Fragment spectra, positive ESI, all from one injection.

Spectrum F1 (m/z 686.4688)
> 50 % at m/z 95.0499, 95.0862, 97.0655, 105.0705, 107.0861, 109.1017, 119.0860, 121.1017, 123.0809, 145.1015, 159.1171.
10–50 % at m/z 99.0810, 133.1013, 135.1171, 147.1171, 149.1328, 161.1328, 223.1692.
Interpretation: Formula candidates: C33H68NO13+ (100% of fragment height). Fragments with one fitting formula: 161.1328 C12H17+, 159.1171 C12H15+, 149.1328 C11H17+, 147.1171 C11H15+, 145.1015 C11H13+, 135.1171 C10H15+, 133.1013 C10H13+, 123.0809 C8H11O+, 119.0860 C9H11+, 109.1017 C8H13+, 107.0861 C8H11+, 105.0705 C8H9+, 99.0810 C6H11O+, 97.0655 C6H9O+, 95.0862 C7H11+, 95.0499 C6H7O+. Eluted at 840 s.

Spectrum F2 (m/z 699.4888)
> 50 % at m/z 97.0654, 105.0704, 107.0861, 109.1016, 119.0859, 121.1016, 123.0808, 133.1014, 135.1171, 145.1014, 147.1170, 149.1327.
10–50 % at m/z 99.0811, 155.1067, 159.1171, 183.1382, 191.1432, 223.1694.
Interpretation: Formula candidates: C35H71O13+ (100% of fragment height). Top candidate: [M+H]+ of C35H70O13. Under C35H71O13+: fragments: 223.1694 C14H23O2+, 191.1432 C13H19O+, 183.1382 C11H19O2+, 159.1171 C12H15+, 155.1067 C9H15O2+, 149.1327 C11H17+, 147.1170 C11H15+, 145.1014 C11H13+, 135.1171 C10H15+, 133.1014 C10H13+, 123.0808 C8H11O+, 119.0859 C9H11+, 109.1016 C8H13+, 107.0861 C8H11+, 105.0704 C8H9+, 99.0811 C6H11O+, 97.0654 C6H9O+. Eluted at 819 s.

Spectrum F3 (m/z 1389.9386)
> 50 % at m/z 97.0654 [C6H9O+], 105.0704 [C8H9+], 107.0860 [C8H11+], 109.1017 [C8H13+], 119.0859 [C9H11+], 121.1016, 123.0808 [C8H11O+], 135.1170 [C10H15+], 145.1014 [C11H13+], 147.1170 [C11H15+], 159.1170 [C12H15+], 223.1691.
10–50 % at m/z 125.0965 [C8H13O+], 131.0858 [C10H11+], 133.1014 [C10H13+], 143.0857 [C11H11+], 149.1327 [C11H17+], 161.1327 [C12H17+].
Interpretation: Tentatively COC1CC(C)OC(CCC(C)C(O)C(C)C2OC(=O)C=CC(C)=CCC(O)CC3C=CCC(CC(OC)C(C)C(O)CC(O)C(C)C(C(C)C(O)C(C)CCC4CC(OC)CC(C)O4)OC(=O)C=CC(C)=CCC(O)CC4C=CC(CO4)CC(OC)C(C)C(O)CC(O)C2C)O3)C1 or a related isomer (C78H132O20, [M+H]+). Estimated probability 0.51. Eluted at 815 s.

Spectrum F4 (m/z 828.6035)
> 50 % at m/z 309.2791 [C20H37O2+].
10–50 % at m/z 89.0605 [C4H9O2+], 310.2825.
≤ 10 % at m/z 69.0708 [C5H9+], 81.0706 [C6H9+], 83.0863 [C6H11+], 95.0862 [C7H11+], 109.1018 [C8H13+], 133.0863 [C6H13O3+].
Interpretation: Tentatively CCCCCCCCC=CCCCCCCCC(=O)OCCOCCOCCOCCOCCOCCOCCOCCOCCOCCOCCOCCO or a related isomer (C42H82O14, [M+NH4]+). Estimated probability 0.53. Eluted at 844 s.
Chance of each structure for C42H82O14 [M+NH4]+: CCCCCCCCC=CCCCCCCCC(=O)OCCOCCOCCOCCOCCOCCOCCOCCOCCOCCOCCOCCO 0.53 | none of these 0.47

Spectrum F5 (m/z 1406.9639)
> 50 % at m/z 105.0704 [C8H9+], 107.0861 [C8H11+], 109.1017 [C8H13+], 119.0859 [C9H11+], 121.1015, 123.0808 [C8H11O+], 133.1014 [C10H13+], 135.1171 [C10H15+], 145.1014 [C11H13+], 147.1171 [C11H15+], 159.1171 [C12H15+], 223.1692 [C14H23O2+], 495.3297 [C35H43O2+], 717.4551.
10–50 % at m/z 131.0858 [C10H11+], 143.0858 [C11H11+], 149.1327 [C11H17+], 161.1328 [C12H17+].
Interpretation: Ion C78H136NO20+, likely [M+NH4]+ of C78H132O20; structure open. Estimated probability 0.83. Eluted at 814 s.
Chance of each structure for C78H132O20 [M+NH4]+: Swinholide A, COC1CC(C)OC(CCC(C)C(O)C(C)C2OC(=O)C=CC(C)=CCC(O)CC3C=CCC(CC(OC)C(C)C(O)CC(O)C(C)C(C(C)C(O)C(C)CCC4CC(OC)CC(C)O4)OC(=O)C=CC(C)=CCC(O)CC4C=CCC(CC(OC)C(C)C(O)CC(O)C2C)O4)O3)C1 0.07 | COC1CC(C)OC(CCC(C)C(O)C(C)C(O)C(C)C2CC(O)C(C)C(OC)CC3CC=CC(CC(O)CC=C(C)C=CC(=O)OC(C(C)CCC4CC(OC)CC(C)O4)C(C)C(O)C(C)C(O)CC(O)C(C)C(OC)CC4CC=CC(CC(O)CC=C(C)C=CC(=O)O2)O4)O3)C1 0.04 | none of these 0.89

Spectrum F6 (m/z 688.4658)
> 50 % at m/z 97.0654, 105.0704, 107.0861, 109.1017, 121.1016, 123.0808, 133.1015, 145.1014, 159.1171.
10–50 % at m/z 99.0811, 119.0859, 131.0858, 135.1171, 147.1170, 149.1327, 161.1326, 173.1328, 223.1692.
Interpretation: Formula candidates: C36H66NO11+ (100% of fragment height). Fragments with one fitting formula: 173.1328 C13H17+, 161.1326 C12H17+, 159.1171 C12H15+, 149.1327 C11H17+, 147.1170 C11H15+, 145.1014 C11H13+, 135.1171 C10H15+, 133.1015 C10H13+, 131.0858 C10H11+, 123.0808 C8H11O+, 119.0859 C9H11+, 109.1017 C8H13+, 107.0861 C8H11+, 105.0704 C8H9+, 99.0811 C6H11O+, 97.0654 C6H9O+. Eluted at 816 s.

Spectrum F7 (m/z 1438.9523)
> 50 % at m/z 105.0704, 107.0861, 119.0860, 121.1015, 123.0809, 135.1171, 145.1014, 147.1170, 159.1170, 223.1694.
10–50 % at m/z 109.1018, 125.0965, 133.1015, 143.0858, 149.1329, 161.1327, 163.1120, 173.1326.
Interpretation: Fragments with one fitting formula: 173.1326 C13H17+, 161.1327 C12H17+, 159.1170 C12H15+, 149.1329 C11H17+, 147.1170 C11H15+, 145.1014 C11H13+, 143.0858 C11H11+, 135.1171 C10H15+, 133.1015 C10H13+, 125.0965 C8H13O+, 123.0809 C8H11O+, 119.0860 C9H11+, 109.1018 C8H13+, 107.0861 C8H11+, 105.0704 C8H9+. Eluted at 812 s.

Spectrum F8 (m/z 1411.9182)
> 50 % at m/z 495.3293, 717.4547.
10–50 % at m/z 107.0860 [C8H11+], 123.0807 [C8H11O+], 389.1935 [C20H30NaO6+], 496.3326, 718.4580.
≤ 10 % at m/z 105.0704 [C8H9+], 109.1016 [C8H13+], 119.0859 [C9H11+], 121.1015, 133.1014 [C10H13+], 135.1171 [C10H15+], 145.1013 [C11H13+], 147.1170 [C11H15+], 159.1169 [C12H15+], 223.1692 [C14H23O2+], 433.2199 [C22H34NaO7+].
Interpretation: Tentative composition C78H132NaO20+. This ion alone may not settle the call. Estimated probability 0.81. Eluted at 815 s.

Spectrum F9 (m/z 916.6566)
> 50 % at m/z 309.2791 [C20H37O2+].
10–50 % at m/z 89.0604 [C4H9O2+], 310.2827.
≤ 10 % at m/z 69.0708 [C5H9+], 81.0707 [C6H9+], 83.0862 [C6H11+], 87.0448 [C4H7O2+], 95.0862 [C7H11+], 97.1019 [C7H13+], 109.1017 [C8H13+], 133.0864 [C6H13O3+].
Interpretation: Tentatively CCCCCCCCC=CCCCCCCCC(=O)OCCOCCOCCOCCOCCOCCOCCOCCOCCOCCOCCOCCOCCOCCO or a related isomer (C46H90O16, [M+NH4]+). Estimated probability 0.55. Eluted at 845 s.
Chance of each structure for C46H90O16 [M+NH4]+: CCCCCCCCC=CCCCCCCCC(=O)OCCOCCOCCOCCOCCOCCOCCOCCOCCOCCOCCOCCOCCOCCO 0.55 | none of these 0.45

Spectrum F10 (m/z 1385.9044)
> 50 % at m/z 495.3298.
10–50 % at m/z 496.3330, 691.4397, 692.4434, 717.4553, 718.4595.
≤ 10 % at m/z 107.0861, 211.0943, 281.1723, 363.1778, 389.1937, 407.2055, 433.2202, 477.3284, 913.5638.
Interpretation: Tentative composition C76H130NaO20+. Eluted at 840 s.

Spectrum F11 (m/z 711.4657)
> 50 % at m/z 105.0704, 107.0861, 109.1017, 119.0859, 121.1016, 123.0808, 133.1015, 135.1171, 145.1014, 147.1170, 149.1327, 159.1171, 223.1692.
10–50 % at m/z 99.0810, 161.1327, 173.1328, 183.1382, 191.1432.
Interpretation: Formula candidates: C39H67O11+ (100% of fragment height). Fragments with one fitting formula: 173.1328 C13H17+, 161.1327 C12H17+, 159.1171 C12H15+, 149.1327 C11H17+, 147.1170 C11H15+, 145.1014 C11H13+, 135.1171 C10H15+, 133.1015 C10H13+, 123.0808 C8H11O+, 119.0859 C9H11+, 109.1017 C8H13+, 107.0861 C8H11+, 105.0704 C8H9+, 99.0810 C6H11O+. Eluted at 806 s.

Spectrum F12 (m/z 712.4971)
> 50 % at m/z 105.0704 [C8H9+], 107.0861 [C8H11+], 109.1017 [C8H13+], 121.1015, 123.0808 [C8H11O+], 135.1171 [C10H15+], 145.1014 [C11H13+], 147.1171 [C11H15+], 149.1327 [C11H17+], 159.1170 [C12H15+].
10–50 % at m/z 99.0811 [C6H11O+], 119.0860 [C9H11+], 125.0964 [C8H13O+], 133.1015 [C10H13+], 161.1327 [C12H17+], 183.1382 [C11H19O2+], 191.1432 [C13H19O+], 223.1692 [C14H23O2+].
Interpretation: Tentative composition C39H70NO10+. A better scan would help confirm this. Estimated probability 0.61. Eluted at 815 s.

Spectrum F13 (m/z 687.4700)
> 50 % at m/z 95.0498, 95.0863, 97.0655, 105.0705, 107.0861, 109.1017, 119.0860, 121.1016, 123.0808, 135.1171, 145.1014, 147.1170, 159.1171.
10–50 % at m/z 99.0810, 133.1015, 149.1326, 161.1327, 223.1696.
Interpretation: Formula candidates: C37H67O11+ (100% of fragment height). Fragments with one fitting formula: 161.1327 C12H17+, 159.1171 C12H15+, 149.1326 C11H17+, 147.1170 C11H15+, 145.1014 C11H13+, 135.1171 C10H15+, 133.1015 C10H13+, 123.0808 C8H11O+, 119.0860 C9H11+, 109.1017 C8H13+, 107.0861 C8H11+, 105.0705 C8H9+, 99.0810 C6H11O+, 97.0655 C6H9O+, 95.0863 C7H11+, 95.0498 C6H7O+. Eluted at 825 s.

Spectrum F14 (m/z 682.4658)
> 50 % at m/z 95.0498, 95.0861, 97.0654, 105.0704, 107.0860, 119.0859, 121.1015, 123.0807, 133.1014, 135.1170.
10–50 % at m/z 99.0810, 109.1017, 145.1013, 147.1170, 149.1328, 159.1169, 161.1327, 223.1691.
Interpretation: Formula candidates: C34H69NO10P+ (100% of fragment height); C41H64NO7+ (100% of fragment height). Fragments with one fitting formula: 161.1327 C12H17+, 159.1169 C12H15+, 149.1328 C11H17+, 147.1170 C11H15+, 145.1013 C11H13+, 135.1170 C10H15+, 133.1014 C10H13+, 123.0807 C8H11O+, 119.0859 C9H11+, 109.1017 C8H13+, 107.0860 C8H11+, 105.0704 C8H9+, 99.0810 C6H11O+, 97.0654 C6H9O+, 95.0861 C7H11+, 95.0498 C6H7O+. Eluted at 815 s.

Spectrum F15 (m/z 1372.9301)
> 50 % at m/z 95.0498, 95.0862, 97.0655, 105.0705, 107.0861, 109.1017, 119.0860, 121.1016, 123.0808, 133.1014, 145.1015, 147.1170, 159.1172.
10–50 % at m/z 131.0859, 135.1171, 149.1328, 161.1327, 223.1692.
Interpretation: Fragments with one fitting formula: 161.1327 C12H17+, 159.1172 C12H15+, 149.1328 C11H17+, 147.1170 C11H15+, 145.1015 C11H13+, 135.1171 C10H15+, 133.1014 C10H13+, 131.0859 C10H11+, 123.0808 C8H11O+, 119.0860 C9H11+, 109.1017 C8H13+, 107.0861 C8H11+, 105.0705 C8H9+, 97.0655 C6H9O+, 95.0862 C7H11+, 95.0498 C6H7O+. Eluted at 847 s.

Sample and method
Organism: Theonella swinhoei
MS platform: Q Exactive
Preparation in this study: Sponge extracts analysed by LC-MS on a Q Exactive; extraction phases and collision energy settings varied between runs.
Sample metadata: extract: 3-phase extraction
Project: Theonella swinhoei (white chemotype)
